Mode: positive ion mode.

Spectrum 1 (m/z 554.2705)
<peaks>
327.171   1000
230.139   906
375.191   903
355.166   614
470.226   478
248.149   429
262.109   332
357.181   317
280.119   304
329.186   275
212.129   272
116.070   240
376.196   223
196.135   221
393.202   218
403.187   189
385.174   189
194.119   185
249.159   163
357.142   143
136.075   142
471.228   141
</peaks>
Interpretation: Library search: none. No formula scored well. Low-mass fragments fit 116.070 C5H10NO2+. Retention time: 3.1 min.

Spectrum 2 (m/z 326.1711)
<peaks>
280.166   1000 (C14H22N3O3+ loss of CH2O2)
233.012   251
261.010   228
281.168   200
162.013   189
234.017   173
110.071   144 (C5H8N3+)
326.171   137 (precursor)
190.009   121
265.154   115 (C14H21N2O3+ loss of CH3NO2)
262.153   114
253.152   106
247.028   105
169.088   81 (C9H13O3+)
264.982   70
109.061   69 (C2H9N2O3+)
125.022   68
100.992   64
153.052   63 (C3H9N2O5+)
161.134   63 (C12H17+)
265.999   56
133.103   51 (C10H13+)
</peaks>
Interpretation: Ion C15H24N3O5+, likely [M+H]+ of C15H23N3O5; structure open. Class: Carboxylic acids and derivatives. A better scan would help confirm this. Retention time: 2.0 min.
Structure candidates for C15H23N3O5 [M+H]+, most likely first: O=C(O)CCCCCCCC(=O)NC(Cc1cnc[nH]1)C(=O)O (in silico) (0.14); not listed (0.86)

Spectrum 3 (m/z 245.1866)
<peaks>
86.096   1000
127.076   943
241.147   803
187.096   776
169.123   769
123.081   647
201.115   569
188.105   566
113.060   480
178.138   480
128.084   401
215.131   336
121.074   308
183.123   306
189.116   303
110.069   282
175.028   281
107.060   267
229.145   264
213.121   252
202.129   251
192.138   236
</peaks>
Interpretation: The ion is C12H25N2O3+. A better scan would help confirm this. Retention time: 3.1 min.

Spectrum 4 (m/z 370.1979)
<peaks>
324.193   1000 (C16H26N3O4+ loss of CH2O2)
370.197   599 (precursor)
110.071   515 (C5H8N3+)
325.191   232
326.206   96 (C16H28N3O4+ loss of CO2)
306.181   83 (C16H24N3O3+ loss of CH2O2 + H2O)
180.107   82
309.179   79
112.087   59 (C5H10N3+)
164.111   57
84.082   52 (C5H10N+)
123.043   49
86.097   48 (C5H12N+)
170.063   48
163.115   46
327.115   45
195.111   43
95.064   41
123.080   41
156.076   40
152.075   39
209.100   39
</peaks>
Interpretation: Ion C17H28N3O6+, likely [M+H]+ of C17H27N3O6; structure open. Class: Carboxylic acids and derivatives. Retention time: 2.8 min.
Structure candidates for C17H27N3O6 [M+H]+, most likely first: O=C(O)CCCCCCCCC(O)C(=O)NC(Cc1cnc[nH]1)C(=O)O (in silico) (0.09); O=C(O)CCCCCCCC(O)CC(=O)NC(Cc1cnc[nH]1)C(=O)O (in silico) (0.05); not listed (0.86)

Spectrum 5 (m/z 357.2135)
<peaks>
224.141   1000 (C11H18N3O2+)
294.182   759 (C15H24N3O3+ loss of CH5NO2)
357.213   608 (precursor)
276.171   493 (C15H22N3O2+ loss of CH7NO3)
154.123   321 (C9H16NO+)
339.202   288 (C16H27N4O4+ loss of H2O)
116.072   230 (C5H10NO2+)
312.190   207 (C15H26N3O4+ loss of CH3NO)
242.149   175 (C11H20N3O3+)
70.066   168 (C4H8N+)
172.133   130 (C9H18NO2+)
187.110   103 (C8H15N2O3+)
84.081   102 (C5H10N+)
167.046   100 (C7H7N2O3+)
209.057   98
86.097   91 (C5H12N+)
139.051   87 (C6H7N2O2+)
277.179   87
126.129   79 (C8H16N+)
295.184   79
340.198   79
196.147   69
</peaks>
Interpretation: Tentative composition C16H29N4O5+. Retention time: 3.0 min.

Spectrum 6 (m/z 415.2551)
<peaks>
89.061   1000 (C4H9O2+ (piece *CCOCCO))
133.087   845 (C6H13O3+ (piece *CCOCCOCCO))
177.114   248 (C8H17O4+ (piece *CCOCCOCCOCCO))
84.083   131
202.106   116
134.088   78
116.071   72
86.098   68
87.046   64
157.016   59
263.113   59
70.066   56
295.110   56
216.126   53
162.077   50
112.088   47
123.116   45 (C9H15+)
123.045   44 (C7H7O2+)
166.095   42
259.089   42
158.081   42
120.082   41
</peaks>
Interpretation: Likely Nonaethylene glycol, OCCOCCOCCOCCOCCOCCOCCOCCOCCO (C18H38O10, [M+H]+). Retention time: 3.5 min.
Structure candidates for C18H38O10 [M+H]+, most likely first: Nonaethylene glycol, OCCOCCOCCOCCOCCOCCOCCOCCOCCO (0.70); not listed (0.30)

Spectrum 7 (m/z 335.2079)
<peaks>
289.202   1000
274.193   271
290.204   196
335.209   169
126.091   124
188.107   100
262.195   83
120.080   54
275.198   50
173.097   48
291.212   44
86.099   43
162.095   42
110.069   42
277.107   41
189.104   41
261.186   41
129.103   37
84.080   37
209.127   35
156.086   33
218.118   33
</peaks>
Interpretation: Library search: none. Ranked ion formulas (unconfirmed): C17H27N4O3+, score 0.50. Losses from the precursor: CH2O2 to 289.202. Retention time: 3.1 min.

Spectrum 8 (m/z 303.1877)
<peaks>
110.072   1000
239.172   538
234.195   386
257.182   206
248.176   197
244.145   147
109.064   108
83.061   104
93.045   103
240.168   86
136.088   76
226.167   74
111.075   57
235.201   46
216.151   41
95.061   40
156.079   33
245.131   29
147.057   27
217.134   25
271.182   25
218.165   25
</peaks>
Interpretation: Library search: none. No formula scored well. Losses from the precursor: CH2O2 to 257.182, CH2O2 + H2O to 239.172. Low-mass fragments fit 83.061 C4H7N2+. Retention time: 3.5 min.

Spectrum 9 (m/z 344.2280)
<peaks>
89.061   1000 (C4H9O2+)
133.087   641 (C6H13O3+)
177.111   276
125.023   149 (C6H5O3+)
110.070   132
130.085   126
199.110   125
84.082   122
156.075   106
129.101   104
269.158   96
136.076   85
171.076   85
116.072   79
149.067   77
137.094   77
126.093   76
157.020   75
280.167   73
109.064   71 (C7H9O+)
128.071   71
109.028   70 (C6H5O2+)
</peaks>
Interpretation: Tentatively heptaethylene glycol, OCCOCCOCCOCCOCCOCCOCCO (C14H30O8, [M+NH4]+). Class: Organooxygen compounds. Retention time: 3.1 min.
Structure candidates for C14H30O8 [M+NH4]+, most likely first: heptaethylene glycol, OCCOCCOCCOCCOCCOCCOCCO (0.58); not listed (0.42)

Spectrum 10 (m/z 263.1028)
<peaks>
91.054   1000 (C7H7+)
175.086   510 (C10H11N2O+ loss of C3H4O3)
120.082   463 (C8H10N+)
130.065   234 (C9H8N+)
245.094   178 (C13H13N2O3+ loss of H2O)
169.089   170
203.082   166 (C11H11N2O2+ loss of C2H4O2)
147.090   156
110.070   144
157.077   100 (C10H9N2+)
261.136   78
94.042   77
109.102   77
103.054   69 (C8H7+)
204.081   68
123.079   67
100.077   54 (C5H10NO+)
187.113   51
139.075   50 (C8H11O2+)
</peaks>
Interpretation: Tentatively O=C(O)CC1NC(=O)C(Cc2ccccc2)NC1=O or a related isomer (C13H14N2O4, [M+H]+). Class: Carboxylic acids and derivatives. Retention time: 2.1 min.
Structure candidates for C13H14N2O4 [M+H]+, most likely first: O=C(O)CC1NC(=O)C(Cc2ccccc2)NC1=O (0.68); 6-amino-3-benzyl-1,4-oxazocane-2,5,8-trione, NC1CC(=O)OC(=O)C(Cc2ccccc2)NC1=O (0.04); not listed (0.28)

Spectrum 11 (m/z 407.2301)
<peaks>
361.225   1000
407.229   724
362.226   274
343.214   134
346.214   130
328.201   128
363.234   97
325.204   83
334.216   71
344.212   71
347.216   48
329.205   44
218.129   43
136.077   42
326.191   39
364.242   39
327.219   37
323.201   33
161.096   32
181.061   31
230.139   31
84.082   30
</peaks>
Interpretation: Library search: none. No formula scored well. Losses from the precursor: CH2O2 to 361.225, CH2O2 + H2O to 343.214. Retention time: 3.3 min.

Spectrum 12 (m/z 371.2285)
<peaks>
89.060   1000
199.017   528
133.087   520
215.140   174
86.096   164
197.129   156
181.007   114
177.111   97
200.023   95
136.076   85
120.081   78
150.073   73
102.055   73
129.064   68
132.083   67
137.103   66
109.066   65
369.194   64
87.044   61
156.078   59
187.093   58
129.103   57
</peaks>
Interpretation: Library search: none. No formula scored well. Low-mass fragments fit 120.081 C8H10N+, 102.055 C4H8NO2+, 89.060 C4H9O2+, 87.044 C4H7O2+, 86.096 C5H12N+. Commonly read as 89.060 (polyethylene glycol unit), 86.096 (leucine or isoleucine immonium), though other structures fit. Retention time: 3.3 min.

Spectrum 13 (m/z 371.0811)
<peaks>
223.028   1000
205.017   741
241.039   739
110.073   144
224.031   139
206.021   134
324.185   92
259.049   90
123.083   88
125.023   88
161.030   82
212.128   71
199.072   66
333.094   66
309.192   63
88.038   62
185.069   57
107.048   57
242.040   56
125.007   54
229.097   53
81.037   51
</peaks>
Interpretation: Likely metal adduct ion. Retention time: 2.9 min.

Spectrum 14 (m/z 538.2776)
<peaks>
230.139   1000 (C11H20NO4+)
311.176   900 (C19H23N2O2+)
359.199   365
454.235   362 (C25H32N3O5+ loss of CH8O4)
339.172   333
246.115   309 (C14H16NO3+)
164.108   235 (C10H14NO+)
264.123   230 (C14H18NO4+)
248.150   224 (C11H22NO5+)
116.071   200 (C5H10NO2+)
212.131   175
313.193   172 (C19H25N2O2+)
312.181   167
194.119   161 (C11H16NO2+)
340.174   153
198.095   146
231.142   145
387.193   145 (C21H27N2O5+)
377.210   137
484.245   124 (C26H34N3O6+ loss of 3 H2O)
369.183   119
341.183   118 (C14H29O9+)
</peaks>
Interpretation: Ion C26H40N3O9+, likely [M+H]+ of C26H39N3O9; structure open. Retention time: 3.6 min.
Structure candidates for C26H39N3O9 [M+H]+, most likely first: CC(C)CC(NCC(=O)C(O)C(O)C(O)CO)C(=O)NC(Cc1ccccc1)C(=O)N1CCCC1C(=O)O (in silico) (0.10); not listed (0.90)

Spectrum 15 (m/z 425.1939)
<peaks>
389.172   1000 (C20H25N2O6+ loss of 2 H2O)
214.108   423 (C10H16NO4+)
230.139   184 (C11H20NO4+)
371.160   174 (C20H23N2O5+ loss of 3 H2O)
390.178   163
232.117   160 (C10H18NO5+)
341.153   150 (C19H21N2O4+ loss of CH8O4)
196.100   136
164.106   132 (C10H14NO+)
263.138   121 (C14H19N2O3+)
178.087   96 (C10H12NO2+)
237.108   94 (C8H17N2O6+)
215.116   90
152.072   85 (C8H10NO2+)
292.121   84
407.182   77 (C20H27N2O7+ loss of H2O)
275.138   74 (C15H19N2O3+)
293.135   67 (C11H21N2O7+)
120.083   63
144.081   62 (C10H10N+)
261.122   57
345.146   55 (C18H21N2O5+ loss of C2H8O3)
</peaks>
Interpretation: Tentative composition C20H29N2O8+. Retention time: 1.4 min.
Structure candidates for C20H28N2O8 [M+H]+, most likely first: O=C(O)C(Cc1ccccc1)NC(=O)C1CCCN1CC1(O)OC(CO)C(O)C1O (in silico) (0.09); O=C(O)C(Cc1ccccc1)NC(=O)C1CCCN1CC(=O)C(O)C(O)C(O)CO (in silico) (0.04); not listed (0.87)

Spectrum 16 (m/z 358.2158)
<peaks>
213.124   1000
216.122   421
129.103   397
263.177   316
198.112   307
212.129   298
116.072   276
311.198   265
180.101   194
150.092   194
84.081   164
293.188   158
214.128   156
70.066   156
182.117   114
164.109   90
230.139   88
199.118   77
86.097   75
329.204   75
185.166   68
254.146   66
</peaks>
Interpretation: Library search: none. No formula scored well. Low-mass fragments fit 116.072 C5H10NO2+, 86.097 C5H12N+, 84.081 C5H10N+, 70.066 C4H8N+. Commonly read as 84.081 (lysine or pipecolate immonium), 70.066 (proline immonium), though other structures fit. Retention time: 3.1 min.

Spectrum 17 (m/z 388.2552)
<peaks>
89.061   1000 (C4H9O2+ (piece *CCOCCO))
133.087   850 (C6H13O3+ (piece *CCOCCOCCO))
177.113   304 (C8H17O4+ (piece *CCOCCOCCOCCO))
164.036   114
224.059   100
110.070   91
371.230   83 (C16H35O9+ loss of NH3)
84.080   66
90.064   58
130.087   53
178.118   45
173.131   40
327.200   40
178.051   38
169.093   36
205.069   36
129.104   35
195.110   35
239.146   35
267.119   34
353.203   34
88.037   34
</peaks>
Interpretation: Likely Octaethylene glycol, OCCOCCOCCOCCOCCOCCOCCOCCO (C16H34O9, [M+NH4]+). A better scan would help confirm this. Retention time: 3.3 min.
Structure candidates for C16H34O9 [M+NH4]+, most likely first: Octaethylene glycol, OCCOCCOCCOCCOCCOCCOCCOCCO (0.71); not listed (0.29)

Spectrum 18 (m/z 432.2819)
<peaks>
133.086   1000 (C6H13O3+ (piece *CCOCCOCCO))
89.061   890 (C4H9O2+ (piece *CCOCCO))
177.114   225 (C8H17O4+ (piece *CCOCCOCCOCCO))
415.256   116 (C18H39O10+ loss of NH3)
134.090   77
90.064   49
110.074   40
221.138   39
116.069   31
371.227   31
131.069   29
178.116   27
87.044   26
283.061   26
416.258   25
86.098   23
257.191   21
142.087   21
197.095   20
327.218   20
</peaks>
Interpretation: Likely Nonaethylene glycol, OCCOCCOCCOCCOCCOCCOCCOCCOCCO (C18H38O10, [M+NH4]+). Class: Organooxygen compounds. Retention time: 3.5 min.
Structure candidates for C18H38O10 [M+NH4]+, most likely first: Nonaethylene glycol, OCCOCCOCCOCCOCCOCCOCCOCCOCCO (0.85); not listed (0.15)

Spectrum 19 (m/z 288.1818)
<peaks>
128.071   1000 (C6H10NO2+)
156.065   119 (C7H10NO3+)
101.060   105 (C5H9O2+)
110.070   84
109.065   84 (C7H9O+)
129.074   74
135.081   61 (C9H11O+)
156.139   57 (C9H18NO+)
84.082   49 (C5H10N+)
100.076   48 (C5H10NO+)
95.049   46 (C6H7O+)
243.044   45
174.077   43 (C7H12NO4+)
138.056   41 (C7H8NO2+)
191.120   38
91.055   37
132.084   31
107.084   29
147.084   28
212.165   28
67.056   27
83.051   27
</peaks>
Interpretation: Tentative composition C14H26NO5+. The call may need more than this one scan. Retention time: 3.6 min.

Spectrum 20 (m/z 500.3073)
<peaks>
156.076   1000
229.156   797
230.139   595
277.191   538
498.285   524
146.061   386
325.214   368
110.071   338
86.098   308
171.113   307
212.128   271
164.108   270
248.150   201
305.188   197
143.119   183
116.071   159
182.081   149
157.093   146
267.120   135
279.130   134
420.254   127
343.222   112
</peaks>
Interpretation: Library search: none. No formula scored well. Low-mass fragments fit 116.071 C5H10NO2+, 86.098 C5H12N+. Commonly read as 86.098 (leucine or isoleucine immonium), though other structures fit. Retention time: 3.5 min.

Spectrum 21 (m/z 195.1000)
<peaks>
116.062   1000
115.054   903 (C9H7+ loss of C2H8O3)
151.032   468
135.044   429 (C8H7O2+ loss of C3H8O)
144.057   344
107.050   266 (C7H7O+ loss of C4H8O2)
143.072   188
125.014   139
137.017   119
119.073   107
108.052   81
91.056   79 (C7H7+)
95.050   72 (C6H7O+)
178.042   66
123.082   53
129.049   50
105.071   47 (C8H9+ loss of C3H6O3)
136.046   47
121.102   47 (C9H13+ loss of C2H2O3)
149.018   45
70.065   44
94.040   43
</peaks>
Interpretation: Tentative composition C11H15O3+. The call may need more than this one scan. Retention time: 1.7 min.

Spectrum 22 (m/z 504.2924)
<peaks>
230.141   1000 (C11H20NO4+)
277.193   652 (C16H25N2O2+)
325.213   634 (C17H29N2O4+)
212.128   534 (C11H18NO3+)
248.153   292
229.154   284 (C11H21N2O3+)
305.185   276
171.114   200 (C8H15N2O2+)
326.214   186
343.226   183
164.109   181 (C10H14NO+)
306.189   179
307.202   173 (C17H27N2O3+)
361.229   159
86.098   149 (C5H12N+)
116.071   141 (C5H10NO2+)
501.303   138
279.204   129
110.072   122 (C5H8N3+)
156.077   121 (C6H10N3O2+)
278.195   112
213.132   109
</peaks>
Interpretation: Ion C23H42N3O9+, likely [M+H]+ of C23H41N3O9; structure open. Retention time: 3.4 min.
Structure candidates for C23H41N3O9 [M+H]+, most likely first: CC(C)CC(NCC(=O)C(O)C(O)C(O)CO)C(=O)NC(CC(C)C)C(=O)N1CCCC1C(=O)O (in silico) (0.12); not listed (0.88)

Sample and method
Species: Homo sapiens
Mass spectrometer: maXis
Study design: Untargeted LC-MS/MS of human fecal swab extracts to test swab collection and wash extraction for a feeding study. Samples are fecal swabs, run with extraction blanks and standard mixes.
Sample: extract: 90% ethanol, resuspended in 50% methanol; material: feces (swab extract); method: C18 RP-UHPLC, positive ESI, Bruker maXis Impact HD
Project: feeding study
Keywords: human, fecal, swab wash test
